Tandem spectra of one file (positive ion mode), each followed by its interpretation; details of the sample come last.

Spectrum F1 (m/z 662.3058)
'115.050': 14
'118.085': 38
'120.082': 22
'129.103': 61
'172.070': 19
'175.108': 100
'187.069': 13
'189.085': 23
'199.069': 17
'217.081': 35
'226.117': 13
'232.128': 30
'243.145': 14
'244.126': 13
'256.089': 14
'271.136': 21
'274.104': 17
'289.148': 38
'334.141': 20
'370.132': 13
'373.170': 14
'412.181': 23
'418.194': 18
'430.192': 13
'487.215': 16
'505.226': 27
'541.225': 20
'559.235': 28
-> Fragments with one fitting formula: 129.103 C6H13N2O+, 118.085 C5H12NO2+. It comes off at 187 s.

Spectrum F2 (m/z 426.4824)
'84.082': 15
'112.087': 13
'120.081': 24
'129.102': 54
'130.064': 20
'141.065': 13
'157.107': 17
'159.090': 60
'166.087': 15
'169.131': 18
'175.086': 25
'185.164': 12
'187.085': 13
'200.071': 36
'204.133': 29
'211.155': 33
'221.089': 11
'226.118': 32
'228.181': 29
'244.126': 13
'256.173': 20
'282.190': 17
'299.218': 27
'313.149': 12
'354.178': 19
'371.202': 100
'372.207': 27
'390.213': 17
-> Fragments with one fitting formula: 159.090 C10H11N2+, 129.102 C6H13N2O+, 120.081 C8H10N+. Commonly read as 159.090 (tryptophan immonium), 120.081 (phenylalanine immonium), though other structures fit. It comes off at 187 s.

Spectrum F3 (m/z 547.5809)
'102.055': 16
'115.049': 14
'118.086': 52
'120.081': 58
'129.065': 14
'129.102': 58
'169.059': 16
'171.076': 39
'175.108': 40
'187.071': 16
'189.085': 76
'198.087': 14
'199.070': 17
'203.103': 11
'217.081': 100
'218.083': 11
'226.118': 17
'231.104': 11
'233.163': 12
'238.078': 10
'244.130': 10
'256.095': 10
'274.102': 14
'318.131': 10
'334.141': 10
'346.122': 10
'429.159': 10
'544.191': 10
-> Fragments with one fitting formula: 169.059 C7H9N2O3+, 129.102 C6H13N2O+, 118.086 C5H12NO2+. It comes off at 189 s.

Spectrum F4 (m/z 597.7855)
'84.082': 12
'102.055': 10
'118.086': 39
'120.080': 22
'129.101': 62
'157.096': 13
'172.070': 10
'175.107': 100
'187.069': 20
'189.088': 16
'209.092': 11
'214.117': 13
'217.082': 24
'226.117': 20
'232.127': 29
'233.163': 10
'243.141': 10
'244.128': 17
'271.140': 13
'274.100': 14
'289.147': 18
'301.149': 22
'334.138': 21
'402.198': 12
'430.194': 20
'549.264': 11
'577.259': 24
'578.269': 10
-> Fragments with one fitting formula: 120.080 C8H10N+, 118.086 C5H12NO2+, 102.055 C4H8NO2+. Commonly read as 120.080 (phenylalanine immonium), though other structures fit. It comes off at 189 s.

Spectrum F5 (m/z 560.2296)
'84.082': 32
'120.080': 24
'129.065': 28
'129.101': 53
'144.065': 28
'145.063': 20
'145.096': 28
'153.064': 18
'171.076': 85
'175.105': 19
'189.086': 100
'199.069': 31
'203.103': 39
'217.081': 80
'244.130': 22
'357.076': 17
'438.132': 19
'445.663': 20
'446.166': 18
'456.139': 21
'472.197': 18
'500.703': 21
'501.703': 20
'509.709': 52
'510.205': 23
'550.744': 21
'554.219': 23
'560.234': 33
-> Fragments with one fitting formula: 145.096 C6H13N2O2+, 144.065 C6H10NO3+, 129.065 C5H9N2O2+. It comes off at 189 s.

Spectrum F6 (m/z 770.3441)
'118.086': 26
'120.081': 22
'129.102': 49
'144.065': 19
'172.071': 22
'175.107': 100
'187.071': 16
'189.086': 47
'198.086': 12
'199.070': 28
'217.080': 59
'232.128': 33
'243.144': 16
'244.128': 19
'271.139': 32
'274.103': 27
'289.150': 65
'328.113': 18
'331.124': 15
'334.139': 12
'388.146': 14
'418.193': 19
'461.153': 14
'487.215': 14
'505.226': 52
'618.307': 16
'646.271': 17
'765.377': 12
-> Fragments with one fitting formula: 172.071 C6H10N3O3+, 129.102 C6H13N2O+, 118.086 C5H12NO2+. It comes off at 191 s.

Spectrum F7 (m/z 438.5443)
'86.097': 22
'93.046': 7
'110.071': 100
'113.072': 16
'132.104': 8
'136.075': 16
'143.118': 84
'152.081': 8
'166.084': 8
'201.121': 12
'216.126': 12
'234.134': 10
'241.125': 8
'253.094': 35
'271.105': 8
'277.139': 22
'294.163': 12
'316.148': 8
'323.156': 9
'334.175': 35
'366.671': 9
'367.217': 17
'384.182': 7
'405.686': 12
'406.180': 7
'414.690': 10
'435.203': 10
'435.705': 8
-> Fragments with one fitting formula: 152.081 C7H10N3O+, 143.118 C7H15N2O+. It comes off at 191 s.

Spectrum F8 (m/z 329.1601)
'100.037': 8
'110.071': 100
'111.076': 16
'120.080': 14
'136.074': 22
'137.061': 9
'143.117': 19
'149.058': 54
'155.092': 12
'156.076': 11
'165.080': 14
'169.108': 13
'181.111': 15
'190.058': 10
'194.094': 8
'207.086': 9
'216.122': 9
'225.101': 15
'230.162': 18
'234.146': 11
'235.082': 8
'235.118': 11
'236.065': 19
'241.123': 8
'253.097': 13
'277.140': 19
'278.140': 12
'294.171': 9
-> Fragments with one fitting formula: 155.092 C6H11N4O+, 120.080 C8H10N+, 110.071 C5H8N3+. Commonly read as 110.071 (histidine immonium), though other structures fit. Tentative formulas, best first: C17H21N4O3+, score 0.27. It comes off at 192 s.

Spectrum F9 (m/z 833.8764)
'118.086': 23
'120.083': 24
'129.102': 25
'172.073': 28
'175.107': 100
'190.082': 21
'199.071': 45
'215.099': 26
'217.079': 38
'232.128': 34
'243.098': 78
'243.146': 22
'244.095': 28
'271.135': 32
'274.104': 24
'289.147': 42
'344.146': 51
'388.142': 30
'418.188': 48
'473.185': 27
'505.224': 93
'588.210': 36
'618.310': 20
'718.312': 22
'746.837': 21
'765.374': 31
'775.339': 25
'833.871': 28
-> Fragments with one fitting formula: 129.102 C6H13N2O+, 118.086 C5H12NO2+. It comes off at 196 s.

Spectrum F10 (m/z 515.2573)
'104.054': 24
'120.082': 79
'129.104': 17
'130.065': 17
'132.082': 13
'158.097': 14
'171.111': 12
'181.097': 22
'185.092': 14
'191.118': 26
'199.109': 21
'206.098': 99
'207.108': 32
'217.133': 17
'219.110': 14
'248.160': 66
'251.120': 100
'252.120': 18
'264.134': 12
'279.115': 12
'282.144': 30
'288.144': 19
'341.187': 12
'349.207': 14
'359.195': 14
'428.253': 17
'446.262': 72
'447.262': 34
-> Fragments with one fitting formula: 130.065 C9H8N+. Commonly read as 130.065 (indole methylene), though other structures fit. It comes off at 198 s.

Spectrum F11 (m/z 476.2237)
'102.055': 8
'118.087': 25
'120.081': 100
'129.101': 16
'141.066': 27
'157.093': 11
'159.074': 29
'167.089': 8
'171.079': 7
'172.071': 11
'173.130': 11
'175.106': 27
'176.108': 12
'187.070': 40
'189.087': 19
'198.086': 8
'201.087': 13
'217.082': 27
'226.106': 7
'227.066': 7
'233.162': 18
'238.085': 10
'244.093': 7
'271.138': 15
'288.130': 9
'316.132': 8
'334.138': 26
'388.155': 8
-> Fragments with one fitting formula: 120.081 C8H10N+, 102.055 C4H8NO2+. Commonly read as 120.081 (phenylalanine immonium), though other structures fit. It comes off at 198 s.

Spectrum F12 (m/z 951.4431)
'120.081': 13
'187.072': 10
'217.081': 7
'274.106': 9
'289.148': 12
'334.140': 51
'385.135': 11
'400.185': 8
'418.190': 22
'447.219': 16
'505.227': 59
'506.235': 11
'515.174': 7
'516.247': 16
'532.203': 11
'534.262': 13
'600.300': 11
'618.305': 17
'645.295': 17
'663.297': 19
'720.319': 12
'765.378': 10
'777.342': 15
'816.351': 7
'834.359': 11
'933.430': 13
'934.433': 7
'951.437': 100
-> Losses from the precursor: H2O to 933.430. Fragments with one fitting formula: 120.081 C8H10N+. Commonly read as 120.081 (phenylalanine immonium), though other structures fit. It comes off at 198 s.

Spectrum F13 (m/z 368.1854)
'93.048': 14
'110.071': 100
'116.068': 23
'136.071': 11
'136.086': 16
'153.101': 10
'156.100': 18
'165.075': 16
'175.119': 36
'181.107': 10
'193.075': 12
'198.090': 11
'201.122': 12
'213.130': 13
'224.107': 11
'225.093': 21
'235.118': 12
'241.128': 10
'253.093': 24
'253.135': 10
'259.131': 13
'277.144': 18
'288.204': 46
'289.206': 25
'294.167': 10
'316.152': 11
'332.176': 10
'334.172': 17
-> Fragments with one fitting formula: 136.086 C7H10N3+. It comes off at 199 s.

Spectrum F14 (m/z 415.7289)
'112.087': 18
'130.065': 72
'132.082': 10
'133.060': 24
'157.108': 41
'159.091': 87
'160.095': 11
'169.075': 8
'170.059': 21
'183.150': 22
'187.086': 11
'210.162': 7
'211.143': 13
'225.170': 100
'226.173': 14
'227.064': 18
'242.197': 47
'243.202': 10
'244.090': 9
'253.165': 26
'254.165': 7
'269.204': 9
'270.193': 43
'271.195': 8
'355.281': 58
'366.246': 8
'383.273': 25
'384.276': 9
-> Fragments with one fitting formula: 159.091 C10H11N2+, 130.065 C9H8N+. Commonly read as 159.091 (tryptophan immonium), 130.065 (indole methylene), though other structures fit. It comes off at 202 s.

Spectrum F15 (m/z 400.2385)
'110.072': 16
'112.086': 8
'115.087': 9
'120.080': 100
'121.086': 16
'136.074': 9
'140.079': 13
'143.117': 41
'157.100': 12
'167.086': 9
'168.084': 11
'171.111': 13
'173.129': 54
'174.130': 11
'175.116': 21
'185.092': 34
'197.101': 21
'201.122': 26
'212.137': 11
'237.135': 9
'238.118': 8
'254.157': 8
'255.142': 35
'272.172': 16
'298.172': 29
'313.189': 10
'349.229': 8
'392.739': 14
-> Fragments with one fitting formula: 157.100 C12H13+, 120.080 C8H10N+, 112.086 C5H10N3+. Commonly read as 120.080 (phenylalanine immonium), though other structures fit. It comes off at 203 s.

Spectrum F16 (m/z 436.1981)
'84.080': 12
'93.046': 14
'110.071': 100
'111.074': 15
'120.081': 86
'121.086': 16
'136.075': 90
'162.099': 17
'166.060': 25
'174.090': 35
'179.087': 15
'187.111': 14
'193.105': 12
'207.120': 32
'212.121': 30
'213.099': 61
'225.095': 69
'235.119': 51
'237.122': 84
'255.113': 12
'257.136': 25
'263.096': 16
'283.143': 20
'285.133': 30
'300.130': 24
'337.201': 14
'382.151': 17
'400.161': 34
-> Fragments with one fitting formula: 110.071 C5H8N3+, 84.080 C5H10N+. Commonly read as 110.071 (histidine immonium), though other structures fit. It comes off at 206 s.

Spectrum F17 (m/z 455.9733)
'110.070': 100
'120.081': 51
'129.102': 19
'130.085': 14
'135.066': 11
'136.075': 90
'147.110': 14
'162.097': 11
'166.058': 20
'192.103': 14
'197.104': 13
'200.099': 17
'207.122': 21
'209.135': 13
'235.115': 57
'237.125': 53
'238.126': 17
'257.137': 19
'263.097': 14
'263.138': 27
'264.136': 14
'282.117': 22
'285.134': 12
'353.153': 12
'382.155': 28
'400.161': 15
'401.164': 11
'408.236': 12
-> Fragments with one fitting formula: 136.075 C8H10NO+, 120.081 C8H10N+, 110.070 C5H8N3+. Commonly read as 136.075 (tyrosine immonium), 120.081 (phenylalanine immonium), 110.070 (histidine immonium), though other structures fit. It comes off at 207 s.

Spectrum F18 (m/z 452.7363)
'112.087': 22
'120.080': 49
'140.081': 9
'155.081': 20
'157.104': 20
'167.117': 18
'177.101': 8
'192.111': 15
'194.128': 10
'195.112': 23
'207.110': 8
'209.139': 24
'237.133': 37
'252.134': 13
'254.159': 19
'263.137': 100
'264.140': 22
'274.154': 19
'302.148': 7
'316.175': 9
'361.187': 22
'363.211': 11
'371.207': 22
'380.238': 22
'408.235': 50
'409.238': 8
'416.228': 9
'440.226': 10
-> Fragments with one fitting formula: 140.081 C6H10N3O+, 120.080 C8H10N+. Commonly read as 120.080 (phenylalanine immonium), though other structures fit. It comes off at 209 s.

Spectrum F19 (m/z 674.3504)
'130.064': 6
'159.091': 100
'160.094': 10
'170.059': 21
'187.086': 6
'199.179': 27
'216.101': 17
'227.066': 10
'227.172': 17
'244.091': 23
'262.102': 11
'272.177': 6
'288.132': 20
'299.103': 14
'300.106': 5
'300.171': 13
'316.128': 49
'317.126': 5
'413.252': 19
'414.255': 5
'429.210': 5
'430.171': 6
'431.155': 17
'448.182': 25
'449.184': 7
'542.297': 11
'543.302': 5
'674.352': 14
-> Fragments with one fitting formula: 159.091 C10H11N2+, 130.064 C9H8N+. Commonly read as 159.091 (tryptophan immonium), though other structures fit. It comes off at 210 s.

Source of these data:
Organism: Mus musculus
Instrument: impact
Health: colorectal cancer
Material: caecum tissue
Method: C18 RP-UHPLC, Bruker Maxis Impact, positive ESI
Extract: methanol-water (1:1)
Dataset: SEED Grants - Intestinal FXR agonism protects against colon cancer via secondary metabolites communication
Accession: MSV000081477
